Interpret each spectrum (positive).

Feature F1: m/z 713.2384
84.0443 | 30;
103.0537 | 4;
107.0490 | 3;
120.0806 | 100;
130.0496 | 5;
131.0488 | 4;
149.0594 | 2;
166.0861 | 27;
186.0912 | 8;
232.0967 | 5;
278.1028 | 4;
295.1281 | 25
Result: By mass alone: 120.0806 C8H10N+, 84.0443 C4H6NO+. Formula candidates: C31H41N2O17+, score 0.19. Energy setting: 27.5.

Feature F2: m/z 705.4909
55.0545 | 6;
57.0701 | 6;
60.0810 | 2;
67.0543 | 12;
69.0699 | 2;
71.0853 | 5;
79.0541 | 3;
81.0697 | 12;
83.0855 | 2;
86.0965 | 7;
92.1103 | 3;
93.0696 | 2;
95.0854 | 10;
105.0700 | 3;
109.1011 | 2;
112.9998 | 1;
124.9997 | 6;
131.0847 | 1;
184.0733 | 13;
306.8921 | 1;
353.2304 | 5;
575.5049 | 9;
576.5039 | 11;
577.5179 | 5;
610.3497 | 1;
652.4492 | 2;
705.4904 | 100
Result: By mass alone: 131.0847 C10H11+, 109.1011 C8H13+, 105.0700 C8H9+, 95.0854 C7H11+, 93.0696 C7H9+, 86.0965 C5H12N+, 83.0855 C6H11+, 81.0697 C6H9+, 79.0541 C6H7+, 71.0853 C5H11+, 69.0699 C5H9+, 67.0543 C5H7+, 60.0810 C3H10N+, 57.0701 C4H9+, 55.0545 C4H7+. Energy setting: 27.5.

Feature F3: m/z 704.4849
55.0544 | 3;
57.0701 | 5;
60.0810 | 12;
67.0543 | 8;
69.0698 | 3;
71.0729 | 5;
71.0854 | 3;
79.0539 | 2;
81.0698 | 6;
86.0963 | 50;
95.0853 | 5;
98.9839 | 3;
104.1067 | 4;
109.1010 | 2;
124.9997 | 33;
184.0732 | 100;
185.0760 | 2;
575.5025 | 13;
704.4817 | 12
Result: Formula candidates: C37H71NO9P+, score 0.64. The first would be C37H70NO9P as [M+H]+. Assuming C37H71NO9P+: peaks explained: 184.0732 C5H15NO4P+, 124.9997 C2H6O4P+, 104.1067 C5H14NO+, 95.0853 C7H11+, 86.0963 C5H12N+, 81.0698 C6H9+, 67.0543 C5H7+, 60.0810 C3H10N+, 57.0701 C4H9+. Energy setting: 27.5.

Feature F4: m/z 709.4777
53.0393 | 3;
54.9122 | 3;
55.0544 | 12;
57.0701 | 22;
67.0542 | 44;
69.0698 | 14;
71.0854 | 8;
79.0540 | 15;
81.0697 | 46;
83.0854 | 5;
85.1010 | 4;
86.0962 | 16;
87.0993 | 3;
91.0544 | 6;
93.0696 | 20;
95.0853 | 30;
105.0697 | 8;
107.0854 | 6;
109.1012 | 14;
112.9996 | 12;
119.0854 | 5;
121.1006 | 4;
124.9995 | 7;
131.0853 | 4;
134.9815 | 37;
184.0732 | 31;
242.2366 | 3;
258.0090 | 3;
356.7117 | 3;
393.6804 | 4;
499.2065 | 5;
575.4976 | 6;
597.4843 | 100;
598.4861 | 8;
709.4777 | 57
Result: By mass alone: 119.0854 C9H11+, 109.1012 C8H13+, 107.0854 C8H11+, 105.0697 C8H9+, 95.0853 C7H11+, 93.0696 C7H9+, 91.0544 C7H7+, 86.0962 C5H12N+, 81.0697 C6H9+, 79.0540 C6H7+, 71.0854 C5H11+, 69.0698 C5H9+, 67.0542 C5H7+, 57.0701 C4H9+, 55.0544 C4H7+. Energy setting: 27.5.

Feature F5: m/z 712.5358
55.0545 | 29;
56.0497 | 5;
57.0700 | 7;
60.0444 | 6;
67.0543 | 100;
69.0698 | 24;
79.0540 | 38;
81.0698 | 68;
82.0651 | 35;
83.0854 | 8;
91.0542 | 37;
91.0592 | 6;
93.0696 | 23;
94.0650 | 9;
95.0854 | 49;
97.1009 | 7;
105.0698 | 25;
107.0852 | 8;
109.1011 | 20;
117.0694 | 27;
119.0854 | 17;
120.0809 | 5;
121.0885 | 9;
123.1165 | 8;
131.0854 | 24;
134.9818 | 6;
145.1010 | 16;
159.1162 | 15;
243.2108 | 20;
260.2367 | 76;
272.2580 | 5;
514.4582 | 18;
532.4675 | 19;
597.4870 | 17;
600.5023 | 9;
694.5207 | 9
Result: A weak lead: HexCer 34:3;O3, C40H73NO9, [M+H]+. Energy setting: 27.5.
Assigned peaks: 597.4870 C39H65O4+; 272.2580 C16H34NO2+; 260.2367 C18H30N+; 243.2108 C18H27+; 159.1162 C12H15+; 145.1010 C11H13+; 131.0854 C10H11+; 123.1165 C9H15+; 120.0809 C8H10N+; 119.0854 C9H11+; 117.0694 C9H9+; 109.1011 C8H13+; 107.0852 C8H11+; 105.0698 C8H9+; 97.1009 C7H13+; 95.0854 C7H11+; 94.0650 C6H8N+; 93.0696 C7H9+; 91.0542 C7H7+; 83.0854 C6H11+; 82.0651 C5H8N+; 81.0698 C6H9+; 79.0540 C6H7+; 69.0698 C5H9+; 67.0543 C5H7+; 60.0444 C2H6NO+; 57.0700 C4H9+; 56.0497 C3H6N+; 55.0545 C4H7+

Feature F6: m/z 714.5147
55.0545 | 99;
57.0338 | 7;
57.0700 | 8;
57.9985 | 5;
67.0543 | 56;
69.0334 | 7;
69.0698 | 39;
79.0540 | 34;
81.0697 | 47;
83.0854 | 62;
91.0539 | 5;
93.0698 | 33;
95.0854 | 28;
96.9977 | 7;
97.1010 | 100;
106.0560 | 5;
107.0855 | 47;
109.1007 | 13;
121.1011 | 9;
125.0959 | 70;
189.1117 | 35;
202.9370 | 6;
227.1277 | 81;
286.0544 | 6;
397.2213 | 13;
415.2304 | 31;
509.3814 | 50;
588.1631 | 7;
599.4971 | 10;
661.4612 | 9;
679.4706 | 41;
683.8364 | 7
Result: Best ion formula, uncertain: C39H72NO10+. Energy setting: 27.5.
Assigned peaks: 509.3814 C30H53O6+; 415.2304 C21H35O8+; 397.2213 C21H33O7+; 286.0544 C11H12NO8+; 227.1277 C12H19O4+; 189.1117 C9H17O4+; 125.0959 C8H13O+; 121.1011 C9H13+; 109.1007 C8H13+; 107.0855 C8H11+; 97.1010 C7H13+; 95.0854 C7H11+; 93.0698 C7H9+; 91.0539 C7H7+; 83.0854 C6H11+; 81.0697 C6H9+; 79.0540 C6H7+; 69.0698 C5H9+; 69.0334 C4H5O+; 67.0543 C5H7+; 57.0700 C4H9+; 57.0338 C3H5O+; 55.0545 C4H7+

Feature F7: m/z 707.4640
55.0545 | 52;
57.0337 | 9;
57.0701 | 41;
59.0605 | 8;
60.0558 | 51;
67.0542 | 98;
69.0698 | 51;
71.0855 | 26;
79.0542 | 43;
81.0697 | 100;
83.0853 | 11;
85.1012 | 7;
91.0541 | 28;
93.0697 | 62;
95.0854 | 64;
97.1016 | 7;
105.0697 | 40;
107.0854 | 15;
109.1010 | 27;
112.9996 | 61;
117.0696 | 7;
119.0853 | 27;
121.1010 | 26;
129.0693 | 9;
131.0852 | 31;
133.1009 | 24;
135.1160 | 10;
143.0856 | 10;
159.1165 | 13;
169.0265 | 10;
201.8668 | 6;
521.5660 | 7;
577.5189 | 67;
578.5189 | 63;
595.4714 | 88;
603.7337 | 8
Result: By mass alone: 159.1165 C12H15+, 143.0856 C11H11+, 135.1160 C10H15+, 133.1009 C10H13+, 131.0852 C10H11+, 129.0693 C10H9+, 121.1010 C9H13+, 119.0853 C9H11+, 117.0696 C9H9+, 109.1010 C8H13+, 107.0854 C8H11+, 105.0697 C8H9+, 97.1016 C7H13+, 95.0854 C7H11+, 93.0697 C7H9+, 91.0541 C7H7+, 85.1012 C6H13+, 83.0853 C6H11+, 81.0697 C6H9+, 79.0542 C6H7+, 71.0855 C5H11+, 69.0698 C5H9+, 67.0542 C5H7+, 59.0605 C2H7N2+, 57.0701 C4H9+, 57.0337 C3H5O+, 55.0545 C4H7+. Energy setting: 27.5.

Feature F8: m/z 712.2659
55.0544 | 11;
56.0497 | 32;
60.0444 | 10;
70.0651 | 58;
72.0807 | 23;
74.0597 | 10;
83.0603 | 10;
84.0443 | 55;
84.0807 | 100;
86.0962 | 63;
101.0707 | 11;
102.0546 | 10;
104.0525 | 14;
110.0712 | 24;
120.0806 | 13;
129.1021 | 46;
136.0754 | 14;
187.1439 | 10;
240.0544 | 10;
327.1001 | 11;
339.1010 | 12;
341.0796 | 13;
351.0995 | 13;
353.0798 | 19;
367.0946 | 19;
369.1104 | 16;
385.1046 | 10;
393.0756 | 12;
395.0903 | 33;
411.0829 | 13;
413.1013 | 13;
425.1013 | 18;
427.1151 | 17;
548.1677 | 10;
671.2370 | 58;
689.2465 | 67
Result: By mass alone: 136.0754 C8H10NO+, 129.1021 C6H13N2O+, 120.0806 C8H10N+, 110.0712 C5H8N3+, 102.0546 C4H8NO2+, 101.0707 C4H9N2O+, 86.0962 C5H12N+, 84.0807 C5H10N+, 84.0443 C4H6NO+, 83.0603 C4H7N2+, 74.0597 C3H8NO+, 72.0807 C4H10N+, 70.0651 C4H8N+, 60.0444 C2H6NO+, 56.0497 C3H6N+, 55.0544 C4H7+. Energy setting: 27.5.

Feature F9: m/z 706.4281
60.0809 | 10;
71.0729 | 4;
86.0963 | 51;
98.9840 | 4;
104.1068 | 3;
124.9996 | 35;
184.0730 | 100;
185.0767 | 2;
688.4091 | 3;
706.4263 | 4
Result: Best ion formula, uncertain: C35H65NO11P+. Energy setting: 27.5.
Assigned peaks: 706.4263 precursor; 184.0730 C5H15NO4P+; 124.9996 C2H6O4P+; 98.9840 H4O4P+; 86.0963 C5H12N+; 60.0809 C3H10N+

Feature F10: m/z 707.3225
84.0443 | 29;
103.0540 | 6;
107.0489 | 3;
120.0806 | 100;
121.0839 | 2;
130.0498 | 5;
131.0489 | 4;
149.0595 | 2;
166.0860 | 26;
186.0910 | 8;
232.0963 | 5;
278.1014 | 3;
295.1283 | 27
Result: By mass alone: 130.0498 C5H8NO3+, 120.0806 C8H10N+, 103.0540 C8H7+, 84.0443 C4H6NO+. Formula candidates: C31H51N2O16+, score 0.44. Energy setting: 27.5.

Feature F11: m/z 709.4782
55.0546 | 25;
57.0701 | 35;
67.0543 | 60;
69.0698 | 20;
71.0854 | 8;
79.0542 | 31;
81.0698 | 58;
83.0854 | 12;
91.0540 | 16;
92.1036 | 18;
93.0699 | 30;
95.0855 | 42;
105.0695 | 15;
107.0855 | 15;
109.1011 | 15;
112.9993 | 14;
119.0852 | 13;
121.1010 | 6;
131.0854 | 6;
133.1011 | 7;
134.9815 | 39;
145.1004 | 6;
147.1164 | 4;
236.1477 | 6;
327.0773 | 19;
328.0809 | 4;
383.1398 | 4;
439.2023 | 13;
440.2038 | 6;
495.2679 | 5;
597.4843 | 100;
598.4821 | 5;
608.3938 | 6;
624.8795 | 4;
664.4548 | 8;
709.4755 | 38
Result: Formula candidates: C38H71NaO8P+, score 0.65. The first would be C38H71O8P as [M+Na]+. Assuming C38H71NaO8P+: assigned ions: 145.1004 C11H13+, 134.9815 CH5NaO4P+, 133.1011 C10H13+, 131.0854 C10H11+, 121.1010 C9H13+, 119.0852 C9H11+, 109.1011 C8H13+, 107.0855 C8H11+, 105.0695 C8H9+, 95.0855 C7H11+, 93.0699 C7H9+, 91.0540 C7H7+, 83.0854 C6H11+, 81.0698 C6H9+, 79.0542 C6H7+, 71.0854 C5H11+, 69.0698 C5H9+, 67.0543 C5H7+, 57.0701 C4H9+, 55.0546 C4H7+. Energy setting: 27.5.

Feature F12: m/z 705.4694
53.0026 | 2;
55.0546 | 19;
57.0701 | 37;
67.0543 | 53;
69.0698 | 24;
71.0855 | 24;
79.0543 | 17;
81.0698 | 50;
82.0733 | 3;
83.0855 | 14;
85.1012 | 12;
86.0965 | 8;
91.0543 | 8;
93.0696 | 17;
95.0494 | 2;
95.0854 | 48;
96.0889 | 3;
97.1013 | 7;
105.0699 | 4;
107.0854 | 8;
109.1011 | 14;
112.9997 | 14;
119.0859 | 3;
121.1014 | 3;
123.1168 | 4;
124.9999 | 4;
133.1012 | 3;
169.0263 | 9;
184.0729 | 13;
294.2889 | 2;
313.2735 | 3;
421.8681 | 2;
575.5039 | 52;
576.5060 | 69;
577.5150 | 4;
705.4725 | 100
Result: By mass alone: 123.1168 C9H15+, 109.1011 C8H13+, 107.0854 C8H11+, 105.0699 C8H9+, 97.1013 C7H13+, 95.0854 C7H11+, 93.0696 C7H9+, 91.0543 C7H7+, 86.0965 C5H12N+, 85.1012 C6H13+, 83.0855 C6H11+, 81.0698 C6H9+, 79.0543 C6H7+, 71.0855 C5H11+, 69.0698 C5H9+, 67.0543 C5H7+, 57.0701 C4H9+, 55.0546 C4H7+. Energy setting: 27.5.

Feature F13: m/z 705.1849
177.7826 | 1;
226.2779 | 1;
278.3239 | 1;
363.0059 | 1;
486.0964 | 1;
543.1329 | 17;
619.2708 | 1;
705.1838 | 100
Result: Neutral losses: C6H10O5 to 543.1329. Formula candidates: C27H38NaO20+, score 0.21. Energy setting: 27.5.

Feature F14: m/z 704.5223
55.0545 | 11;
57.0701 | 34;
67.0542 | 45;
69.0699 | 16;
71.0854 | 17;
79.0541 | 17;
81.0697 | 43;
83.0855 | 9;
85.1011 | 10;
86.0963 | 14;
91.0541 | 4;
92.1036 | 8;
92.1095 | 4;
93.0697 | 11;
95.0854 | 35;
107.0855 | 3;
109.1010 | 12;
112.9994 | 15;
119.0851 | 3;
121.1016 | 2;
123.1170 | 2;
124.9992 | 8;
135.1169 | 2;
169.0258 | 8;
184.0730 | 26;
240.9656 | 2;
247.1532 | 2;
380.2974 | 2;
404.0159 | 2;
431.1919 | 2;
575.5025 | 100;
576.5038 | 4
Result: Best ion formula, uncertain: C38H75NO8P+. Class: Glycerophospholipids. Energy setting: 27.5.
Assigned peaks: 575.5025 C37H67O4+; 184.0730 C5H15NO4P+; 169.0258 C4H10O5P+; 124.9992 C2H6O4P+; 112.9994 CH6O4P+; 109.1010 C8H13+; 95.0854 C7H11+; 93.0697 C7H9+; 91.0541 C7H7+; 86.0963 C5H12N+; 85.1011 C6H13+; 83.0855 C6H11+; 81.0697 C6H9+; 79.0541 C6H7+; 71.0854 C5H11+; 69.0699 C5H9+; 67.0542 C5H7+; 57.0701 C4H9+; 55.0545 C4H7+

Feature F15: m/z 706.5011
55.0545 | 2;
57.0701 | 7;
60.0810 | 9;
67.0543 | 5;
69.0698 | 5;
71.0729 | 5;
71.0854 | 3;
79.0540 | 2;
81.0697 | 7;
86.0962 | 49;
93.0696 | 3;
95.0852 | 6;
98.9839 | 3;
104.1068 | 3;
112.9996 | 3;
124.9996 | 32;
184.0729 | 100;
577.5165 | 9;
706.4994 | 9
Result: Formula candidates: C37H73NO9P+, score 0.84. The first would be C37H72NO9P as [M+H]+. Assuming C37H73NO9P+: fragment formulas: 184.0729 C5H15NO4P+, 124.9996 C2H6O4P+, 95.0852 C7H11+, 86.0962 C5H12N+, 81.0697 C6H9+, 69.0698 C5H9+, 67.0543 C5H7+, 60.0810 C3H10N+, 57.0701 C4H9+. Energy setting: 27.5.

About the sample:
Study organism: Glycine max
Acquired on: Q Exactive
Dataset: Reference metabolome of Glycine max, several tissues, redundant spectra removed
